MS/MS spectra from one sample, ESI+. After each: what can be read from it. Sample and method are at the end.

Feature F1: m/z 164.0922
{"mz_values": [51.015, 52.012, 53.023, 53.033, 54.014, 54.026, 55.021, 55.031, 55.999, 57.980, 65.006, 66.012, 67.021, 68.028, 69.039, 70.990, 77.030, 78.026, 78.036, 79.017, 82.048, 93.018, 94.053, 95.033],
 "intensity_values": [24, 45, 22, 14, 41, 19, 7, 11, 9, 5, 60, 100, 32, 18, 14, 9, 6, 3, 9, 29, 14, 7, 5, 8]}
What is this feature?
Ion formula C7H10N5+; adduct and structure open. This scan alone may not settle the call. Some main peaks are unassigned, so the spectrum may be mixed. Elutes at 0.6 min.

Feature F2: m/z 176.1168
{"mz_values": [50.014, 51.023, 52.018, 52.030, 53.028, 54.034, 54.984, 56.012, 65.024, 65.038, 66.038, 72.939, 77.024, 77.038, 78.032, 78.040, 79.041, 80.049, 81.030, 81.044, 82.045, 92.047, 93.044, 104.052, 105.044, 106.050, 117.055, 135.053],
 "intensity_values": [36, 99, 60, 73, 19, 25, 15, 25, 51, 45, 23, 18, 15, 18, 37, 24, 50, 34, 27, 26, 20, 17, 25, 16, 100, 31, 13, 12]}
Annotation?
Ion C10H14N3+, likely [M+H]+ of C10H13N3; structure open. This scan alone may not settle the call. Elutes at 0.8 min.
Peak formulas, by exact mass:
105.044: C6H5N2+ (loss of C4H9N)
93.044: C5H5N2+ (loss of C5H9N)
81.044: C4H5N2+ (loss of C6H9N)
80.049: C5H6N+ (loss of C5H8N2)
78.032: C5H4N+ (loss of C5H10N2)
77.038: C6H5+ (loss of C4H9N3)
65.038: C5H5+ (loss of C5H9N3)
54.034: C3H4N+ (loss of C7H10N2)
52.018: C3H2N+ (loss of C7H12N2)
51.023: C4H3+ (loss of C6H11N3)

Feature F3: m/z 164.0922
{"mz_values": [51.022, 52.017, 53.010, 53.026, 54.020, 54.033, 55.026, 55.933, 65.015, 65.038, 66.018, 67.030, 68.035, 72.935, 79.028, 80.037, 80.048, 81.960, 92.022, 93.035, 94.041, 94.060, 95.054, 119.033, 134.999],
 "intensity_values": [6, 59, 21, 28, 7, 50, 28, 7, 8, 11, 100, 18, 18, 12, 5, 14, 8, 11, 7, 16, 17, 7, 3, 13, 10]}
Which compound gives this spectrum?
Ion formula C7H10N5+; adduct and structure open. This scan alone may not settle the call. Elutes at 0.6 min.
Peak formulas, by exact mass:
94.041: C4H4N3+ (loss of C3H6N2)
80.048: C5H6N+ (loss of C2H4N4)
79.028: C4H3N2+ (loss of C3H7N3)
67.030: C3H3N2+ (loss of C4H7N3)
54.033: C3H4N+ (loss of C4H6N4)
52.017: C3H2N+ (loss of C4H8N4)
51.022: C4H3+ (loss of C3H7N5)

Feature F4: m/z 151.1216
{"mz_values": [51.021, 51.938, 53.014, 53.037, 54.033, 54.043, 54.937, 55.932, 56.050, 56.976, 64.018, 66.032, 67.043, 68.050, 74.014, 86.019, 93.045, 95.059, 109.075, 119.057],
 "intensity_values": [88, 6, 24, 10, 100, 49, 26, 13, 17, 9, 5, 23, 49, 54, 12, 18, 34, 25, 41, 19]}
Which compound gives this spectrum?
Best ion formula, uncertain: C9H15N2+. Elutes at 0.8 min.
Structure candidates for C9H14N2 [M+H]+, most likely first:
2-isobutyl-3-methylpyrazine, Cc1nccnc1CC(C)C (38%)
4-methyl-2-prop-2-enyl-2,3-dihydropyridin-6-amine, C=CCC1CC(C)=CC(N)=N1 (9%)
1-N',1-N'-bis(prop-2-enyl)prop-2-yne-1,1-diamine, C#CC(N)N(CC=C)CC=C (3%)
none of these (50%)
Peak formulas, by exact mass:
109.075: C6H9N2+ (loss of C3H6)
95.059: C5H7N2+ (loss of C4H8)
93.045: C5H5N2+ (loss of C4H10)
68.050: C4H6N+ (loss of C5H9N)
66.032: C4H4N+ (loss of C5H11N)
64.018: C4H2N+ (loss of C5H13N)
56.050: C3H6N+ (loss of C6H9N)
54.033: C3H4N+ (loss of C6H11N)
53.037: C4H5+ (loss of C5H10N2)
53.014: C2HN2+ (loss of C7H14)

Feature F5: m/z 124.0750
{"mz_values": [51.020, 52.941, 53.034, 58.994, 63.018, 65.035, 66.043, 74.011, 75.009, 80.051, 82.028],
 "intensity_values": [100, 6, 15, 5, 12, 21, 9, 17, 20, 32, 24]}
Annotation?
Ion formula C7H10NO+; adduct and structure open. Some main peaks are unassigned, so the spectrum may be mixed. Elutes at 0.7 min.

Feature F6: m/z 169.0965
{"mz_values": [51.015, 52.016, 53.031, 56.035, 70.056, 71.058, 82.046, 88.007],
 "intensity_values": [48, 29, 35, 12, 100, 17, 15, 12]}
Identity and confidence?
Ion C8H13N2O2+, likely [M+H]+ of C8H12N2O2; structure open. Some main peaks are unassigned, so the spectrum may be mixed. Elutes at 0.7 min.

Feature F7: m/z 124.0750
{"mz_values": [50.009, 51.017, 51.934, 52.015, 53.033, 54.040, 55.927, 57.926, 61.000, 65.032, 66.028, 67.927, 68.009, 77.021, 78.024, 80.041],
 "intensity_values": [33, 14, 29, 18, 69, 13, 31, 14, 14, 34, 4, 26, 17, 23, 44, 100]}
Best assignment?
Best ion formula, uncertain: C7H10NO+. Some main peaks are unassigned, so the spectrum may be mixed. Elutes at 0.6 min.

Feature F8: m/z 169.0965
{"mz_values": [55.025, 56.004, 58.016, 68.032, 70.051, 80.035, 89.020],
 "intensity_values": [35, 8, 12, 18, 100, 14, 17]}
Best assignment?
Best ion formula, uncertain: C8H13N2O2+. This scan alone may not settle the call. Elutes at 0.7 min.

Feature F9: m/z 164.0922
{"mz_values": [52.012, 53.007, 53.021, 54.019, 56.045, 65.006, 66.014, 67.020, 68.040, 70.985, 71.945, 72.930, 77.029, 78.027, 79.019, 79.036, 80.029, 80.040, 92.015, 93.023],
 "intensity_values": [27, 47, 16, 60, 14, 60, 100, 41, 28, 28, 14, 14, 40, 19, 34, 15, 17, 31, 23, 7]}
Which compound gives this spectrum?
Ion formula C7H10N5+; adduct and structure open. This scan alone may not settle the call. Some main peaks are unassigned, so the spectrum may be mixed. Elutes at 0.6 min.

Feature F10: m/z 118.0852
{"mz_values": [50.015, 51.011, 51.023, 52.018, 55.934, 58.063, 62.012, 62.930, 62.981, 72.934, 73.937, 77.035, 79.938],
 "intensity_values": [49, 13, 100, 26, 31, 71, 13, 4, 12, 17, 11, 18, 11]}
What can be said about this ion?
Ion formula C5H12NO2+; adduct and structure open. This scan alone may not settle the call. Elutes at 0.7 min.

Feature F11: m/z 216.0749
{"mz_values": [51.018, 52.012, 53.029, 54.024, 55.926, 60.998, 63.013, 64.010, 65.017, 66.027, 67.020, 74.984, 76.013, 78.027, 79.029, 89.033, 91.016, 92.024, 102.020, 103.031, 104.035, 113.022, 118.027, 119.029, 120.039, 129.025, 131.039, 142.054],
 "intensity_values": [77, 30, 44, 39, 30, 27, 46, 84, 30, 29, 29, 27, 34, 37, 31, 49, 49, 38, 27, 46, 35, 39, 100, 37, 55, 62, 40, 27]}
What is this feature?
Best ion formula, uncertain: C11H10N3O2+. This scan alone may not settle the call. Some main peaks are unassigned, so the spectrum may be mixed. Elutes at 0.7 min.

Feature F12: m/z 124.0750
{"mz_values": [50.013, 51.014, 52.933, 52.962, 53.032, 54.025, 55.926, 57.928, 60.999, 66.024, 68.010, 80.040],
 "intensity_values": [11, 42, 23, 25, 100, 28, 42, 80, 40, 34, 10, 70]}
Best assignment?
Ion formula C7H10NO+; adduct and structure open. This scan alone may not settle the call. Some main peaks are unassigned, so the spectrum may be mixed. Elutes at 0.7 min.

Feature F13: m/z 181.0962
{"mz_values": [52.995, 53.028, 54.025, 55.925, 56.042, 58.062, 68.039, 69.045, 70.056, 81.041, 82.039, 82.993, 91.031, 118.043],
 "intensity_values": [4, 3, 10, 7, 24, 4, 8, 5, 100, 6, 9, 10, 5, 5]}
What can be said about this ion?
Best ion formula, uncertain: C9H13N2O2+. This scan alone may not settle the call. Some main peaks are unassigned, so the spectrum may be mixed. Elutes at 0.6 min.

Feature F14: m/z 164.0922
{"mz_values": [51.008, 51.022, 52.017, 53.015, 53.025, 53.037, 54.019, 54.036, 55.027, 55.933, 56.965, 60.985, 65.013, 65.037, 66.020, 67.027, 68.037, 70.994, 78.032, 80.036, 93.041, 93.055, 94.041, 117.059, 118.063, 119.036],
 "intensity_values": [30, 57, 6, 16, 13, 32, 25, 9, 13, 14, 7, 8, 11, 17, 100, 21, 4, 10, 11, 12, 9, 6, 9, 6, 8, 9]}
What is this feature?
Ion C7H10N5+, likely [M+H]+ of C7H9N5; structure open. This scan alone may not settle the call. Elutes at 0.6 min.
Structure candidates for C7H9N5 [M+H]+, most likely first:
6-dimethylaminopurine, CN(C)c1ncnc2nc[nH]c12 (41%)
none of these (59%)
Peak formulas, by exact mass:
119.036: C5H3N4+ (loss of C2H7N)
94.041: C4H4N3+ (loss of C3H6N2)
78.032: C5H4N+ (loss of C2H6N4)
65.013: C3HN2+ (loss of C4H9N3)
53.015: C2HN2+ (loss of C5H9N3)
52.017: C3H2N+ (loss of C4H8N4)
51.022: C4H3+ (loss of C3H7N5)

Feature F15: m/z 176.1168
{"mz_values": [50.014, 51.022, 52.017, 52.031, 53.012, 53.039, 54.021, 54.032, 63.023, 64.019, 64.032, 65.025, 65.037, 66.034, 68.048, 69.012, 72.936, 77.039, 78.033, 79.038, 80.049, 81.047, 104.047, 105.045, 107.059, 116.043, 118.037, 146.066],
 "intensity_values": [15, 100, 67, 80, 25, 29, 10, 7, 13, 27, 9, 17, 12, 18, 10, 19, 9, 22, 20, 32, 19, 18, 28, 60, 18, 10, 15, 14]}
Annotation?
Ion C10H14N3+, likely [M+H]+ of C10H13N3; structure open. This scan alone may not settle the call. Elutes at 0.8 min.
Peak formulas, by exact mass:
107.059: C6H7N2+ (loss of C4H7N)
105.045: C6H5N2+ (loss of C4H9N)
80.049: C5H6N+ (loss of C5H8N2)
78.033: C5H4N+ (loss of C5H10N2)
77.039: C6H5+ (loss of C4H9N3)
68.048: C4H6N+ (loss of C6H8N2)
66.034: C4H4N+ (loss of C6H10N2)
65.037: C5H5+ (loss of C5H9N3)
64.019: C4H2N+ (loss of C6H12N2)
63.023: C5H3+ (loss of C5H11N3)
54.032: C3H4N+ (loss of C7H10N2)
53.039: C4H5+ (loss of C6H9N3)
53.012: C2HN2+ (loss of C8H13N)
52.017: C3H2N+ (loss of C7H12N2)
51.022: C4H3+ (loss of C6H11N3)

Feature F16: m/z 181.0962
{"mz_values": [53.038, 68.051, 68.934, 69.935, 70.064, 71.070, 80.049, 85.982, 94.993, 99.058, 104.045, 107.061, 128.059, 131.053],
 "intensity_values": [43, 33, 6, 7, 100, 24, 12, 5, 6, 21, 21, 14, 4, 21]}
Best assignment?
Ion formula C9H13N2O2+; adduct and structure open. This scan alone may not settle the call. Elutes at 0.7 min.
Peak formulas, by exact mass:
107.061: C6H7N2+ (loss of C3H6O2)
80.049: C5H6N+ (loss of C4H7NO2)
70.064: C4H8N+ (loss of C5H5NO2)
53.038: C4H5+ (loss of C5H8N2O2)

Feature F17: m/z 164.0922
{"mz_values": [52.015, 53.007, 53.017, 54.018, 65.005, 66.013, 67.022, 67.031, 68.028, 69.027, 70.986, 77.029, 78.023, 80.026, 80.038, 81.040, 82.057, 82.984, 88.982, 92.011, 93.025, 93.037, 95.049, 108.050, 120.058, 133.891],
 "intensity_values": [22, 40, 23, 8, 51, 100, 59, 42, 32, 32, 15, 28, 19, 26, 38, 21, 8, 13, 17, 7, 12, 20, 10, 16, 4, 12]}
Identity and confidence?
Ion formula C7H10N5+; adduct and structure open. This scan alone may not settle the call. Some main peaks are unassigned, so the spectrum may be mixed. Elutes at 0.6 min.

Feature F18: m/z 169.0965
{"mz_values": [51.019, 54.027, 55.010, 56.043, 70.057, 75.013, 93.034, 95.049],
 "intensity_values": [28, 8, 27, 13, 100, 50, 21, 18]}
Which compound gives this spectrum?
Best ion formula, uncertain: C8H13N2O2+. This scan alone may not settle the call. Some main peaks are unassigned, so the spectrum may be mixed. Elutes at 0.7 min.

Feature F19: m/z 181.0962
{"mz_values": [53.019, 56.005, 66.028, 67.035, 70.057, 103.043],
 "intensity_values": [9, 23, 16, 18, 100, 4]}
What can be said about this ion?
Best ion formula, uncertain: C9H13N2O2+. This scan alone may not settle the call. Some main peaks are unassigned, so the spectrum may be mixed. Elutes at 0.6 min.

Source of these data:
Sample origin: Antarctic bacteria
Mass spectrometer: Agilent QTOF
Preparation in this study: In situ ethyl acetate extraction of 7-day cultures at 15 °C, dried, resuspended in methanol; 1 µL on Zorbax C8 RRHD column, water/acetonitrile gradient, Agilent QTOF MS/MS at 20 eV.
Medium: M2
Treatment: lipopolysaccharide (LPS)
Data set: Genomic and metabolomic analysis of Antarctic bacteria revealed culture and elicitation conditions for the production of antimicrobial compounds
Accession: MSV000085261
